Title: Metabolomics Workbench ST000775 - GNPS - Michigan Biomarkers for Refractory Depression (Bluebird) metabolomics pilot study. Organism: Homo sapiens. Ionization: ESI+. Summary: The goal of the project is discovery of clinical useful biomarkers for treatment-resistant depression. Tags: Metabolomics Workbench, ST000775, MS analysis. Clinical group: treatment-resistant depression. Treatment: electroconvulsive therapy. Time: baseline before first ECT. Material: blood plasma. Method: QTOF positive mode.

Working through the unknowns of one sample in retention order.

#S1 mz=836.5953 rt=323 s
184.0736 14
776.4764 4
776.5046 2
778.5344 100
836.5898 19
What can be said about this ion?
Tentatively the lipid Hex2Cer 32:1;O2 (C44H83NO13, [M+H]+). What was isolated is the M+2 isotope of that ion. Estimated probability 0.53.

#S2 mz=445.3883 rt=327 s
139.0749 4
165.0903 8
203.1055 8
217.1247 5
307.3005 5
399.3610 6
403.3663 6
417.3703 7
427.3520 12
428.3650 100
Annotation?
Losses from the precursor: NH3 to 428.3650. Ranked ion formulas (unconfirmed): C27H49N4O+ (64% of fragment height). Top candidate: [M+H]+ of C27H48N4O. Assuming C27H49N4O+: peaks explained: 428.3650 C27H46N3O+, 403.3663 C26H47N2O+, 307.3005 C21H39O+. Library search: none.

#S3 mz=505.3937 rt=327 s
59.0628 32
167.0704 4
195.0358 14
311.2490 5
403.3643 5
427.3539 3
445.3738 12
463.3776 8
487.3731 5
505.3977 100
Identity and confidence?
Losses from the precursor: C2H4O2 to 445.3738. No confident formula. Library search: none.

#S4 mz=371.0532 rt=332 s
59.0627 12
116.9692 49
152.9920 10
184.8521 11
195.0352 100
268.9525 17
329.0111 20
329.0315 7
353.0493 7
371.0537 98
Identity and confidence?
Likely metal adduct ion. Estimated probability 0.78.

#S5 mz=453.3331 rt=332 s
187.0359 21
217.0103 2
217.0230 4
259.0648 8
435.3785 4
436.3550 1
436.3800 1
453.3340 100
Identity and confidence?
Tentative composition C28H46NaO3+. Another ion of the same compound would help confirm this. Estimated probability 0.89.
Annotated peaks: 187.0359 C9H8NaO3+; 453.3340 C28H46NaO3+ precursor

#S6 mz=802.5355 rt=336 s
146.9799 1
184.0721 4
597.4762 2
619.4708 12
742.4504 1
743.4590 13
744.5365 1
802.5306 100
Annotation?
Likely the lipid PC 36:5 (C44H78NO8P, [M+Na]+). Estimated probability 0.85.
Annotated peaks: 743.4590 C41H69NaO8P+ (C3H9N lost); 802.5306 C44H78NNaO8P+ precursor

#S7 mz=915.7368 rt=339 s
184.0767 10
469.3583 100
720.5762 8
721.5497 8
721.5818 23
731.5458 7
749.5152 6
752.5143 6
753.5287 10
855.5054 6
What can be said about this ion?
Tentative composition C58H100NaO6+.

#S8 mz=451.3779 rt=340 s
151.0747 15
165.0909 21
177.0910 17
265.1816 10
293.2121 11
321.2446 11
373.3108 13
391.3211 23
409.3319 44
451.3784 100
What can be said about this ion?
Losses from the precursor: C3H6 to 409.3319. Ranked ion formulas (unconfirmed): C28H51O4+ (78% of fragment height). Top candidate: [M+H]+ of C28H50O4. Assuming C28H51O4+: assigned ions: 409.3319 C25H45O4+, 391.3211 C25H43O3+, 373.3108 C25H41O2+, 321.2446 C20H33O3+, 293.2121 C18H29O3+, 265.1816 C16H25O3+, 177.0910 C11H13O2+, 165.0909 C10H13O2+, 151.0747 C9H11O2+. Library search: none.

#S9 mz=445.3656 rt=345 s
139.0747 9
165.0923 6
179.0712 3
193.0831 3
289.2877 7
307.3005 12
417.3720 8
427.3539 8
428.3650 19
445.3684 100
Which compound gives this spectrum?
Tentative composition C29H49O3+. Estimated probability 0.75.
Annotated peaks: 139.0747 C8H11O2+; 165.0923 C10H13O2+; 179.0712 C10H11O3+; 289.2877 C21H37+; 307.3005 C21H39O+; 417.3720 C28H49O2+ (CO lost); 428.3650 C29H48O2+•; 445.3684 C29H49O3+ precursor
Ranked candidates for C29H48O3 [M+H]+: Cc1c(C)c2c(c(C)c1O)CC(=O)C(C)(CCCC(C)CCCC(C)CCCC(C)C)O2, p=0.07; Cc1c(C)c2c(c(C=O)c1O)CCC(C)(CCCC(C)CCCC(C)CCCC(C)C)O2, p=0.06; Cc1c(C)c2c(c(C)c1O)C(=O)CC(C)(CCCC(C)CCCC(C)CCCC(C)C)O2, p=0.04; none of these, p=0.83

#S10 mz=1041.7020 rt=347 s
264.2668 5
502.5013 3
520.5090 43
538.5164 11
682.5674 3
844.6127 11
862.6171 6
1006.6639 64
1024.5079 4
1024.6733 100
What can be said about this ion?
Ion C52H101N2O18+, likely [M+NH4]+ of C52H97NO18; structure open. Estimated probability 0.98.
Annotated peaks: 844.6127 C46H86NO12+; 1006.6639 C52H96NO17+ (H2O + NH3 lost); 1024.6733 C52H98NO18+ (NH3 lost)
Ranked candidates for C52H97NO18 [M+NH4]+: CCCCCCCCCCCCCC=CC(O)C(COC1OC(CO)C(OC2OC(CO)C(OC3OC(CO)C(O)C(O)C3O)C(O)C2O)C(O)C1O)NC(=O)CCCCCCCCCCCCCCC, p=0.30; iGb3Cer d18:0/16:1, CCCCCCCCCC=CCCCCC(=O)NC(COC1OC(CO)C(OC2OC(CO)C(O)C(OC3OC(CO)C(O)C(O)C3O)C2O)C(O)C1O)C(O)CCCCCCCCCCCCCCC, p=0.09; CCCCCCCCCCCCCC=CC(O)C(COC1OC(COC2OC(COC3OC(CO)C(O)C(O)C3O)C(O)C(O)C2O)C(O)C(O)C1O)NC(=O)CCCCCCCCCCCCCCC, p=0.06; CCCCCCCCCCC=CCCCCCCCCCCCC(=O)NC(COC1OC(CO)C(OC2OC(CO)C(OC3OC(CO)C(O)C(O)C3O)C(O)C2O)C(O)C1O)C(O)CCCCCCC, p=0.03; none of these, p=0.52

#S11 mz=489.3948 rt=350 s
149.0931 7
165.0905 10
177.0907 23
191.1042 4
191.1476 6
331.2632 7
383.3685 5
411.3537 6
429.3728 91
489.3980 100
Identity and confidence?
Tentative composition C31H53O4+. This scan alone may not settle the call. Estimated probability 0.58.
Annotated peaks: 165.0905 C10H13O2+; 177.0907 C11H13O2+; 331.2632 C22H35O2+; 383.3685 C28H47+; 429.3728 C29H49O2+ (C2H4O2 lost); 489.3980 C31H53O4+ precursor

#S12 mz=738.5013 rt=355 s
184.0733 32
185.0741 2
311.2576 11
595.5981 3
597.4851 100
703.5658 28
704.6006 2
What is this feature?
Tentative composition C41H73NO8P+.

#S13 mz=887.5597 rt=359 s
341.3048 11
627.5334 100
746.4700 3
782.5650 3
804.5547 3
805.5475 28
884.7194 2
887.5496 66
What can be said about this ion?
Tentatively the lipid PI 38:4 (C47H83O13P, [M+H]+). Estimated probability 0.58.
Annotated peaks: 341.3048 C21H41O3+; 627.5334 C41H71O4+

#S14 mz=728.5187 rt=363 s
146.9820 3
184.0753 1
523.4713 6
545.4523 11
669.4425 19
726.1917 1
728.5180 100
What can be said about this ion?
Tentative composition C38H76NNaO8P+. Class: Glycerophospholipids. Estimated probability 0.75.
Annotated peaks: 146.9820 C2H5NaO4P+; 728.5180 C38H76NNaO8P+ precursor

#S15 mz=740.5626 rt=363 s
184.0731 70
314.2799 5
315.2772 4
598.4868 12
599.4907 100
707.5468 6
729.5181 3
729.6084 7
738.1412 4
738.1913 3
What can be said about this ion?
Ranked ion formulas (unconfirmed): C40H79NNaO9+ (72% of fragment height). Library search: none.
